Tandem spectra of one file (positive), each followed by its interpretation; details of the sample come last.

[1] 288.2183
57.0704:6[C4H9+] 70.0658:16[C4H8N+] 88.0762:100[C4H10NO+] 106.0867:25[C4H12NO2+] 109.0889:4 114.0919:4[C6H12NO+] 116.0713:4 227.2006:36[C14H27O2+ (loss of CH3NO2)] 244.1812:15 288.2188:96[precursor]
Call: Best ion formula, uncertain: C15H30NO4+. Observed at 7.4 min.

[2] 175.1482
81.0706:26[C6H9+ (loss of C7H10)] 91.0547:27[C7H7+ (loss of C6H12)] 92.9047:29 105.0702:31[C8H9+ (loss of C5H10)] 119.0858:67[C9H11+ (loss of C4H8)] 133.1013:57[C10H13+ (loss of C3H6)] 133.9304:53 147.1171:43[C11H15+ (loss of C2H4)] 151.9408:94 175.1482:100[precursor]
Call: Ion formula C13H19+; adduct and structure open. May be an in-source fragment. Observed at 7.5 min.

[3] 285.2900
57.0704:5[C4H9+] 71.0862:9[C5H11+] 85.0652:5[C5H9O+] 88.1125:12[C5H14N+] 170.1540:59[C10H20NO+] 197.1323:4 198.1490:57 239.1430:5 240.2322:100[C15H30NO+ (loss of C2H7N)] 285.2896:30[precursor]
Call: C17H37N2O+; most likely C17H36N2O as [M+H]+. No structure assigned. Observed at 7.5 min.

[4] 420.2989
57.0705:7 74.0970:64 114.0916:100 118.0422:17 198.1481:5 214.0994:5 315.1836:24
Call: By mass alone: 114.0916 C6H12NO+, 74.0970 C4H12N+, 57.0705 C4H9+. Observed at 7.5 min.

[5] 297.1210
81.0317:41[C3H6NaO+] 105.0341:4[C7H5O+] 148.0734:8[C7H11NNaO+] 175.0849:13[C8H12N2NaO+] 193.1221:4[C12H17O2+] 209.1313:4 237.1275:4 270.1101:72[C14H17NNaO3+ (loss of HCN)] 283.0305:3 297.1205:100[precursor]
Call: C15H18N2NaO3+; most likely C15H18N2O3 as [M+Na]+. No structure assigned. Observed at 7.5 min.

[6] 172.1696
57.0706:6[C4H9+] 60.0451:11[C2H6NO+] 89.9405:8 107.9508:6 116.1073:26[C6H14NO+ (loss of C4H8)] 125.9613:5 130.1592:21[C8H20N+ (loss of C2H2O)] 130.9666:9 148.9771:24 172.1696:100[precursor]
Call: [M+H]+ of C10H21NO; best candidate, uncertain: N,N-Dibutylacetamide, CCCCN(CCCC)C(C)=O. Observed at 7.5 min.
Structure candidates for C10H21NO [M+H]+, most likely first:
  N,N-Dibutylacetamide, CCCCN(CCCC)C(C)=O: 0.67
  other: 0.33

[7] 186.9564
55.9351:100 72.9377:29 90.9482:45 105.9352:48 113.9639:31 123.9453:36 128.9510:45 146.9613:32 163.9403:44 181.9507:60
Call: Reads as inorganic or metal-containing ion. Observed at 7.5 min.

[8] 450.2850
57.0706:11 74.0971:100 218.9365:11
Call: By mass alone: 74.0971 C4H12N+. Tentative formulas, best first: C25H40NO6+ 0.24. Observed at 7.5 min.

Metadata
Source given for the study: environmental samples
MS platform: Q Exactive HF
Preparation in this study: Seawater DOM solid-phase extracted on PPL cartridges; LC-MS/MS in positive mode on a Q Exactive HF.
Material: seawater dissolved organic matter
Extract: PPL solid-phase extraction
Setting: ocean cast 43
Method: LC-MS/MS positive mode, Q Exactive HF
Data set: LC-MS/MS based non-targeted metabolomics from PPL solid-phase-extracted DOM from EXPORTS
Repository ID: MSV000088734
